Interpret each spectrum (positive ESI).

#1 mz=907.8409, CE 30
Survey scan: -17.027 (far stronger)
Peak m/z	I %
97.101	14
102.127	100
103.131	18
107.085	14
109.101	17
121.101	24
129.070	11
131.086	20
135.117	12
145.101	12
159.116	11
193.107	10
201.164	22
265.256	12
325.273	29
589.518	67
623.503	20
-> Best ion formula, uncertain: C56H111N2O6+. Another ion of the same compound would help confirm this. Confidence 0.87. Elutes at 1243 s.
Peak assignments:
- 325.273 C20H37O3+
- 201.164 C15H21+
- 193.107 C8H17O5+
- 159.116 C12H15+
- 145.101 C11H13+
- 135.117 C10H15+
- 131.086 C10H11+
- 129.070 C10H9+
- 121.101 C9H13+
- 109.101 C8H13+
- 107.085 C8H11+
- 102.127 C6H16N+
- 97.101 C7H13+

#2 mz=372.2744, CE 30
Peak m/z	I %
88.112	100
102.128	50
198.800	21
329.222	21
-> Best ion formula, uncertain: C20H38NO5+. Confidence 0.89. Elutes at 1244 s.
Chance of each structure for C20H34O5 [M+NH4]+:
- PGD1, CCCCCC(O)C=CC1C(=O)CC(O)C1CCCCCCC(=O)O: 26%
- alprostadil, CCCCCC(O)C=CC1C(O)CC(=O)C1CCCCCCC(=O)O: 3%
- none of these: 71%
Peak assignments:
- 102.128 C6H16N+
- 88.112 C5H14N+

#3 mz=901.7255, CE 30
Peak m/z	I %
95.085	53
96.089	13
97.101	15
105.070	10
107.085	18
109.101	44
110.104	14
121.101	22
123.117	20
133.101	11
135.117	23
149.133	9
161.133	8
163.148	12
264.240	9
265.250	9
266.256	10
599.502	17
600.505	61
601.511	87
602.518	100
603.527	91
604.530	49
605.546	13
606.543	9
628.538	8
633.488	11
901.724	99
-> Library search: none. No formula scored well. Small ions: 163.148 C12H19+, 149.133 C11H17+, 135.117 C10H15+, 133.101 C10H13+, 121.101 C9H13+, 109.101 C8H13+, 107.085 C8H11+, 105.070 C8H9+, 97.101 C7H13+, 95.085 C7H11+. The spectrum may be mixed. Elutes at 1245 s.

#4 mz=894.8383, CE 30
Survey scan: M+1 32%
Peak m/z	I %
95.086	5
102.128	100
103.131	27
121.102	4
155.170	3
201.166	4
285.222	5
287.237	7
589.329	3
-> Best ion formula, uncertain: C56H110NO6+. The selected precursor is its M+2 isotope peak. Confidence 0.77. Elutes at 1248 s.

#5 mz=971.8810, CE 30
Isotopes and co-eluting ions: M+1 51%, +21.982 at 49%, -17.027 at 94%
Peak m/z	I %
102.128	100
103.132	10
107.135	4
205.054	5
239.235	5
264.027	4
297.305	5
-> Best ion formula, uncertain: C62H116NO6+. The selected precursor is its M+1 isotope peak. Confidence 0.87. Elutes at 1250 s.

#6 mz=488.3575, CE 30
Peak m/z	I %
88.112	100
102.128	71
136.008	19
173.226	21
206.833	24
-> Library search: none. Ranked ion formulas (unconfirmed): C26H50NO7+, score 0.17. Small ions: 102.128 C6H16N+, 88.112 C5H14N+. Elutes at 1251 s.

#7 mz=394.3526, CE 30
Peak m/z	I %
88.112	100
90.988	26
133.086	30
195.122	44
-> Best ion formula, uncertain: C21H48NO5+. Confidence 0.64. Elutes at 1253 s.
Peak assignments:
- 195.122 C8H19O5+ (C13H29N lost)

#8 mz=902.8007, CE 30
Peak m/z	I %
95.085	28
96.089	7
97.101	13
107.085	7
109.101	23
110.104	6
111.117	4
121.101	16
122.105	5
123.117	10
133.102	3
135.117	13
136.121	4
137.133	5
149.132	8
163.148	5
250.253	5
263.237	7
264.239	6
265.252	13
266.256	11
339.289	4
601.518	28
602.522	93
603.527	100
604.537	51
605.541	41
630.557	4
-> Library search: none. No formula scored well. Small ions: 149.132 C11H17+, 135.117 C10H15+, 123.117 C9H15+, 121.101 C9H13+, 109.101 C8H13+, 107.085 C8H11+, 97.101 C7H13+, 95.085 C7H11+. Elutes at 1255 s.

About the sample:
Organism: Caenorhabditis elegans
Mass spectrometer: Thermo Orbitrap ID-X Tribrid
Study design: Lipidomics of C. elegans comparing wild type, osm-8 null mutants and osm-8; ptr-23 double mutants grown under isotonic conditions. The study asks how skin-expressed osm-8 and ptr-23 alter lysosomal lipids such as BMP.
Method: positive mode lipidomics, C18
Time: day 1 adult
Material: whole worms (day 1 adults)
Medium: NGM plates with OP50, 51 mM NaCl
Genotype: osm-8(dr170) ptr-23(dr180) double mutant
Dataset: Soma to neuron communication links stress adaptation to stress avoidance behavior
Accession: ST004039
